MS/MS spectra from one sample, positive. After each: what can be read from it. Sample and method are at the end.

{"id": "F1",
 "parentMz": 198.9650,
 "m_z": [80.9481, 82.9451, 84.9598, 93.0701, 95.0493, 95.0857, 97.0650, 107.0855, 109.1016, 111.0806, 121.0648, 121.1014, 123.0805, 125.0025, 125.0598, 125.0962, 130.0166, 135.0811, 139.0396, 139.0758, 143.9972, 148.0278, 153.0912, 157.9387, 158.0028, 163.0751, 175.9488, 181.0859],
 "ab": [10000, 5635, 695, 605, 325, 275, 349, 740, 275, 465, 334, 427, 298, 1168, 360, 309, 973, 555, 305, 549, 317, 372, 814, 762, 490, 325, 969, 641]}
No confident formula. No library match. Observed at 44 s.

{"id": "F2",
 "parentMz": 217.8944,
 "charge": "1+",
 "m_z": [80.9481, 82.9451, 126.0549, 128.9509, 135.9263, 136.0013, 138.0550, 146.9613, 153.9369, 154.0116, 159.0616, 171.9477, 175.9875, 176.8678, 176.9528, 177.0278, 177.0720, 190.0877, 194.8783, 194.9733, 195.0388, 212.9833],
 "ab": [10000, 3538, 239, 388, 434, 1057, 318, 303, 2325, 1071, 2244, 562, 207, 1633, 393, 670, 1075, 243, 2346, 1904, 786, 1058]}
Likely inorganic or metal-containing ion. (p = 0.65). Observed at 45 s.

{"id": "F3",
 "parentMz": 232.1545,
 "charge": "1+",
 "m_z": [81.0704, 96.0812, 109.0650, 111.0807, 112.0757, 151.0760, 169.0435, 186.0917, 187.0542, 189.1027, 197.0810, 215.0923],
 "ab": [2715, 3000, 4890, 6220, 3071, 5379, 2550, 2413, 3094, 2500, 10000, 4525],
 "assignment": ["C6H9+", "C6H10N+", "C7H9O+", "C7H11O+", "C6H10NO+", "C9H11O2+ (loss of C2H11NO2)", "", "", "", "", "", ""]}
Tentative composition C11H22NO4+. (p = 0.61). Observed at 168 s.

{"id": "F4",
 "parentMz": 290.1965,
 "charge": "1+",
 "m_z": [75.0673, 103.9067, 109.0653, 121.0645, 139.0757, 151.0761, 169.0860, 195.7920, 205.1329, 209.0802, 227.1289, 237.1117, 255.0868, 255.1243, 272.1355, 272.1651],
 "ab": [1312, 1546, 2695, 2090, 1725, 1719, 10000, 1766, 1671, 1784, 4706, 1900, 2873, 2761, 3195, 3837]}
The ion is C14H28NO5+. Another ion of the same compound would help confirm this. Observed at 212 s.

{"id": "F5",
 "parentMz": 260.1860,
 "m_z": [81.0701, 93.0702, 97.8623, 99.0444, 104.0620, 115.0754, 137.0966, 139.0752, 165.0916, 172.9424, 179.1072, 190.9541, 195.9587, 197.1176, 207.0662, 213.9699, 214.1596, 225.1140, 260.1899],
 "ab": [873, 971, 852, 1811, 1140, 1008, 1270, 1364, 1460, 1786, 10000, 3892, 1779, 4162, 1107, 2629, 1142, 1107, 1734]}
Small ions: 115.0754 C6H11O2+, 99.0444 C5H7O2+, 81.0701 C6H9+. No confident formula. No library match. Observed at 212 s.

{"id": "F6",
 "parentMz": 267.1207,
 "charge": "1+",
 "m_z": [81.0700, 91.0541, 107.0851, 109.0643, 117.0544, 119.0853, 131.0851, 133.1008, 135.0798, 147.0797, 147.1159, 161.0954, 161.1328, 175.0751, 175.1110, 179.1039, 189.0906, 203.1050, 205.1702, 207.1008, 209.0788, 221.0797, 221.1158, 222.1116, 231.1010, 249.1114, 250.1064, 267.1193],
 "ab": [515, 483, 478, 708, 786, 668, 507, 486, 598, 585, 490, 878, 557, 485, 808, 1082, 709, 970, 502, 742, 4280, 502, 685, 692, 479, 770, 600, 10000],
 "assignment": ["C6H9+", "C7H7+", "C8H11+", "C7H9O+", "C5H9O3+", "C9H11+", "C10H11+", "C10H13+", "C9H11O+", "C10H11O+", "", "C11H13O+", "", "C11H11O2+ (loss of CH9NaO3)", "C12H15O+ (loss of H5NaO4)", "C9H16NaO2+ (loss of C3H4O3)", "C12H13O2+ (loss of H7NaO3)", "C11H16NaO2+ (loss of CH2O2 + H2O)", "", "C12H15O3+ (loss of H5NaO2)", "C9H14NaO4+ (loss of C3H6O)", "", "C11H18NaO3+ (loss of CH2O2)", "", "", "", "", "precursor"]}
Tentative composition C12H20NaO5+. This spectrum alone may not be enough to confirm it. (p = 0.55). Observed at 214 s.

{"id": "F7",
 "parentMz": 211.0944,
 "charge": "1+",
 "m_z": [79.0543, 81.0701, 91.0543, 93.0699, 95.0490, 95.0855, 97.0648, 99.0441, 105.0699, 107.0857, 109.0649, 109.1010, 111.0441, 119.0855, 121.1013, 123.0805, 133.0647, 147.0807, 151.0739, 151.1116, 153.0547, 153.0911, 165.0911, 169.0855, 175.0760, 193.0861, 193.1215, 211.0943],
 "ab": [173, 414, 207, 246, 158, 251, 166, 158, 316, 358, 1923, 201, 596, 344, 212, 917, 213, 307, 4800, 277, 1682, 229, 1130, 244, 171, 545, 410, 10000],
 "assignment": ["", "C6H9+", "C7H7+", "C7H9+", "", "C7H11+", "", "", "C8H9+", "C8H11+", "C7H9O+", "C8H13+", "C6H7O2+", "C9H11+ (loss of H5NaO4)", "", "C8H11O+ (loss of CH5NaO3)", "C9H9O+ (loss of H7NaO3)", "", "C7H12NaO2+ (loss of C2H4O2)", "", "", "C9H13O2+ (loss of H3NaO2)", "", "C9H13O3+ (loss of H3NaO)", "", "", "", "precursor"]}
Tentative composition C9H16NaO4+. This spectrum alone may not be enough to confirm it. (p = 0.76). Observed at 228 s.

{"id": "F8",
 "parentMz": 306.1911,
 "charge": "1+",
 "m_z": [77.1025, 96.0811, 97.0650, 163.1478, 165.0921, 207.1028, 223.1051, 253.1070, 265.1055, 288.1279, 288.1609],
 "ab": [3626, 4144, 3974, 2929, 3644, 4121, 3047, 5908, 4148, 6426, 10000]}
Tentative composition C14H28NO6+. Another ion of the same compound would help confirm this. Observed at 228 s.

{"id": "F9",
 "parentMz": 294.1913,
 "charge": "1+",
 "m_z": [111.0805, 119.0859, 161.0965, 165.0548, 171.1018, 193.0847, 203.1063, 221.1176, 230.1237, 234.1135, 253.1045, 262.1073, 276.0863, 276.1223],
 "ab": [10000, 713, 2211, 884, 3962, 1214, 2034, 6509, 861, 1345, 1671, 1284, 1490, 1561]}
The ion is C13H28NO6+. Another ion of the same compound would help confirm this. Observed at 241 s.

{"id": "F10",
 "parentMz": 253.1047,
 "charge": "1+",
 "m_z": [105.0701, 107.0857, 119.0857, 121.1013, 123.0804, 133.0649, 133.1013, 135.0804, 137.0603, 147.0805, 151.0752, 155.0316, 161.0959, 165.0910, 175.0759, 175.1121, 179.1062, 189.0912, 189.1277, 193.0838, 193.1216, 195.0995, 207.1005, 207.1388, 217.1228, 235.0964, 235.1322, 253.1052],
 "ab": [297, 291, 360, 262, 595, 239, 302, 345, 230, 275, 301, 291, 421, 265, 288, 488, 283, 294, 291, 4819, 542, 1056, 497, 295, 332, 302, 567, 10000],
 "assignment": ["C8H9+", "C8H11+", "C9H11+", "C9H13+", "C8H11O+", "C9H9O+", "C10H13+", "C9H11O+", "C8H9O2+", "C10H11O+", "C9H11O2+", "C5H8NaO4+ (loss of C6H10O)", "C11H13O+ (loss of H5NaO4)", "C10H13O2+ (loss of CH5NaO3)", "C11H11O2+ (loss of H7NaO3)", "", "C11H15O2+ (loss of H3NaO3)", "", "", "C9H14NaO3+ (loss of C2H4O2)", "", "C9H16NaO3+ (loss of C2H2O2)", "", "", "", "", "", "precursor"]}
C11H18NaO5+; most likely C11H18O5 as [M+Na]+. No structure assigned. (p = 0.81). Observed at 244 s.

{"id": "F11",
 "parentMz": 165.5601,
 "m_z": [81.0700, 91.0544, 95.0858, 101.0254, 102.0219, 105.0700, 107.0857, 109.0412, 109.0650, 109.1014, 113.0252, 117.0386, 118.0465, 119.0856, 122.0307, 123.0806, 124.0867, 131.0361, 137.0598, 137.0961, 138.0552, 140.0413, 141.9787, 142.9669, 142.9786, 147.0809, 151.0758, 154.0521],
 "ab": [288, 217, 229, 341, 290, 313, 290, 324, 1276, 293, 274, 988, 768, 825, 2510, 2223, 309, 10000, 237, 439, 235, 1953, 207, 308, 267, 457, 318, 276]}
No confident formula. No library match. Observed at 247 s.

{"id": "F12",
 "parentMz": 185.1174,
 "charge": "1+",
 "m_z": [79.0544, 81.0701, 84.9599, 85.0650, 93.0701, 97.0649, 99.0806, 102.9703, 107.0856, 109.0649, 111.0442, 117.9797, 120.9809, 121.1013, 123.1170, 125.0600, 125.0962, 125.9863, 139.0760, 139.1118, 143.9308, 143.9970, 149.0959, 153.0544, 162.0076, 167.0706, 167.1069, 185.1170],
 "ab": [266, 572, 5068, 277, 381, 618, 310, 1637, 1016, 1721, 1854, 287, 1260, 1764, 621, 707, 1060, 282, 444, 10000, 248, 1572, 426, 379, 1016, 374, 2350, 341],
 "assignment": ["", "C6H9+", "", "", "", "C6H9O+ (loss of C4H8O2)", "", "", "C8H11+ (loss of C2H6O3)", "C7H9O+ (loss of C3H8O2)", "C6H7O2+ (loss of C4H10O)", "", "", "C9H13+ (loss of CH2O2 + H2O)", "C9H15+ (loss of CH2O3)", "C7H9O2+ (loss of C3H8O)", "C8H13O+ (loss of C2H4O2)", "", "C8H11O2+ (loss of C2H6O)", "C9H15O+ (loss of CH2O2)", "", "", "C10H13O+ (loss of 2 H2O)", "", "", "", "C10H15O2+ (loss of H2O)", "precursor"]}
C10H17O3+; most likely C10H16O3 as [M+H]+. No structure assigned. (p = 0.73). Observed at 254 s.

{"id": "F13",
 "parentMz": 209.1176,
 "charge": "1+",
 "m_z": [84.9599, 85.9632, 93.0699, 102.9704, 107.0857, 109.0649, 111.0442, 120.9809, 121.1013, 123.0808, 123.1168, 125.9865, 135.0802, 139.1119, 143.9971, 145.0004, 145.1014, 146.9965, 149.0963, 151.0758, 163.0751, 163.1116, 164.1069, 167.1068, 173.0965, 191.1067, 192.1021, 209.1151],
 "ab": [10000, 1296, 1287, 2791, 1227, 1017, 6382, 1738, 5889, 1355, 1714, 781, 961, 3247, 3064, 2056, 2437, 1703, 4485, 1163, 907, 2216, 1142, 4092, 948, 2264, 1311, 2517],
 "assignment": ["", "", "C7H9+", "", "C8H11+", "C7H9O+", "C6H7O2+ (loss of C6H10O)", "", "C9H13+ (loss of C3H4O3)", "C8H11O+ (loss of C4H6O2)", "C9H15+ (loss of C3H2O3)", "", "C9H11O+ (loss of C3H6O2)", "C9H15O+ (loss of C3H2O2)", "", "", "C11H13+ (loss of CH2O2 + H2O)", "", "C10H13O+ (loss of C2H4O2)", "C9H11O2+ (loss of C3H6O)", "C10H11O2+ (loss of C2H6O)", "C11H15O+ (loss of CH2O2)", "", "C10H15O2+ (loss of C2H2O)", "C12H13O+ (loss of 2 H2O)", "C12H15O2+ (loss of H2O)", "", "precursor"]}
The ion is C12H17O3+. (p = 1.00). Observed at 262 s.

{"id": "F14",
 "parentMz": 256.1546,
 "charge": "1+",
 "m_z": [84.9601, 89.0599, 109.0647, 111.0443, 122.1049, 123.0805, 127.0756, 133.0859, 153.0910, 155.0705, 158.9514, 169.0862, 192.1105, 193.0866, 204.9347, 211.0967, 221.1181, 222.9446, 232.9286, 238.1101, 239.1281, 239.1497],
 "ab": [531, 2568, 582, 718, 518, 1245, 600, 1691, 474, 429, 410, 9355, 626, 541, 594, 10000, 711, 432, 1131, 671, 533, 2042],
 "assignment": ["", "C4H9O2+", "C7H9O+", "C6H7O2+", "", "C8H11O+", "C7H11O2+", "C6H13O3+", "C9H13O2+", "C8H11O3+", "", "C9H13O3+ (loss of C4H9NO)", "", "C11H13O3+ (loss of C2H9NO)", "", "C11H15O4+ (loss of C2H7N)", "C13H17O3+ (loss of H2O + NH3)", "", "", "", "C13H19O4+ (loss of NH3)", ""]}
Tentative composition C13H22NO4+. (p = 0.51). Observed at 279 s.

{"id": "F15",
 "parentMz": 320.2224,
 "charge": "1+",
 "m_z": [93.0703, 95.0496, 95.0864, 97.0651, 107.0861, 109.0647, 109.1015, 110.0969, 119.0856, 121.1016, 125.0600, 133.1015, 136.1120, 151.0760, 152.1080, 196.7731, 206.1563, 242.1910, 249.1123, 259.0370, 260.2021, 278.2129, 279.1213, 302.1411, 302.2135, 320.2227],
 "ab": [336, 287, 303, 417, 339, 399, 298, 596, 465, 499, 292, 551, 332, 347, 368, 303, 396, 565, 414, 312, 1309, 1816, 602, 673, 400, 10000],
 "assignment": ["C7H9+", "C6H7O+", "C7H11+", "C6H9O+", "C8H11+", "C7H9O+", "C8H13+", "C7H12N+", "C9H11+", "C9H13+", "C7H9O2+", "C10H13+", "C9H14N+", "C9H11O2+", "C9H14NO+", "", "", "C17H24N+ (loss of C2H6O3)", "", "", "C17H26NO+ (loss of C2H4O2)", "", "", "", "", "precursor"]}
The ion is C19H30NO3+. (p = 0.92). Observed at 282 s.

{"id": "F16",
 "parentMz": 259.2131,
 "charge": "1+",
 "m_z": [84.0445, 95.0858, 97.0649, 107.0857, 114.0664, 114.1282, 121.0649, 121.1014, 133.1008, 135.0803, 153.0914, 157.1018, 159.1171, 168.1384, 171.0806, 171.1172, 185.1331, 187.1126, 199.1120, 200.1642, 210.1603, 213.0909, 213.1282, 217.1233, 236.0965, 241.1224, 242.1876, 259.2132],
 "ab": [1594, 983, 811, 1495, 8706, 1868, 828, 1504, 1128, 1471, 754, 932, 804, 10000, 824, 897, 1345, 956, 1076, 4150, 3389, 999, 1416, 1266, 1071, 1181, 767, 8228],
 "assignment": ["C4H6NO+", "C7H11+", "C6H9O+", "C8H11+", "C4H8N3O+", "C7H16N+", "C8H9O+", "C9H13+", "C10H13+", "C9H11O+", "", "", "", "C10H18NO+ (loss of C2H9N3O)", "", "", "", "", "", "C11H22NO2+ (loss of CH5N3)", "C11H20N3O+ (loss of CH7NO)", "", "", "", "", "", "", "precursor"]}
Tentative composition C12H27N4O2+. (p = 0.75). Observed at 314 s.

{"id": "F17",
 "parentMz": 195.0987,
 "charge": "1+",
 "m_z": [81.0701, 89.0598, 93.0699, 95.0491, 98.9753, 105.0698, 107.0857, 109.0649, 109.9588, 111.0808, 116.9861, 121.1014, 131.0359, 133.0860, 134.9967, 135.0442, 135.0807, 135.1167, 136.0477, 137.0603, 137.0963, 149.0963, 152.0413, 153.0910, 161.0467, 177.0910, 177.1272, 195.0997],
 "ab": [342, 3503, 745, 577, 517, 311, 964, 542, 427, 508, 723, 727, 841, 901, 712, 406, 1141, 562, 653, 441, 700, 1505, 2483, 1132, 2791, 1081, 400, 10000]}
Tentative composition C9H16NaO3+. This spectrum alone may not be enough to confirm it. Observed at 314 s.

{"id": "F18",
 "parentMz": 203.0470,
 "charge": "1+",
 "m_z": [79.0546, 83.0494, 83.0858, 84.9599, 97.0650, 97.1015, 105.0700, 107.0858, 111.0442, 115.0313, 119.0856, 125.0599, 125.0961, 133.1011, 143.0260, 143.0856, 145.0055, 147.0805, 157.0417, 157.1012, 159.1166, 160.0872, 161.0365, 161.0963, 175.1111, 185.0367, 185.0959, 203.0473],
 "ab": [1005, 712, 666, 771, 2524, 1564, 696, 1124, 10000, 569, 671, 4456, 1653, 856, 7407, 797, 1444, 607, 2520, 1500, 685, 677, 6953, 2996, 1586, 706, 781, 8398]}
Precursor loses C2H2O to 161.0365, CH2O2 to 157.0417, C2H4O2 to 143.0260. Tentative formulas, best first: C8H12O4P+, score 0.60; C9H12ClO3+, score 0.35. The first would be C8H11O4P as [M+H]+. Assuming C8H12O4P+: main product ions: 185.0367 C8H10O3P+, 161.0365 C6H10O3P+, 145.0055 C5H6O3P+, 107.0858 C8H11+, 105.0700 C8H9+, 97.0650 C6H9O+, 83.0858 C6H11+, 83.0494 C5H7O+, 79.0546 C6H7+. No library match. Observed at 316 s.

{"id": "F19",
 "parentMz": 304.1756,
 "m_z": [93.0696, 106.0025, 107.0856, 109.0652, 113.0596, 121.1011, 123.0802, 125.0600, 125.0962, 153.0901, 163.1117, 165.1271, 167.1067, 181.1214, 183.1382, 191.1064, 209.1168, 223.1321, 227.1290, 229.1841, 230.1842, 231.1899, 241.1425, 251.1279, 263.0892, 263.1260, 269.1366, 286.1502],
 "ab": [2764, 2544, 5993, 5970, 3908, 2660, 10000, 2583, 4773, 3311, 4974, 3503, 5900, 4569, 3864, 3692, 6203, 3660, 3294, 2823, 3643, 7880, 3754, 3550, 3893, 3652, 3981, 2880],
 "assignment": ["C7H9+", "", "C8H11+", "C7H9O+", "C6H9O2+", "C9H13+", "C8H11O+", "C7H9O2+", "C8H13O+", "", "C11H15O+", "C11H17O+", "C10H15O2+", "", "C11H19O2+", "C12H15O2+", "C12H17O3+ (loss of C2H9NO3)", "C13H19O3+ (loss of CH7NO3)", "C12H19O4+ (loss of C2H7NO2)", "", "", "", "", "C14H19O4+ (loss of 2 H2O + NH3)", "", "", "", ""]}
Tentative composition C14H26NO6+. (p = 0.82). Observed at 318 s.
Ranked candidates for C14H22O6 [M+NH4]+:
CCC(C)(C(=O)CC1C(=O)OC(C)(O)C1C)C(=O)OC 0.14
Botcinin H, CC(=O)OC1C(C)C(=O)OC2C(C)C(O)C(C)OC12C 0.05
none of these 0.81

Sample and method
Source given for the study: environmental samples
Acquired on: Q Exactive
Material: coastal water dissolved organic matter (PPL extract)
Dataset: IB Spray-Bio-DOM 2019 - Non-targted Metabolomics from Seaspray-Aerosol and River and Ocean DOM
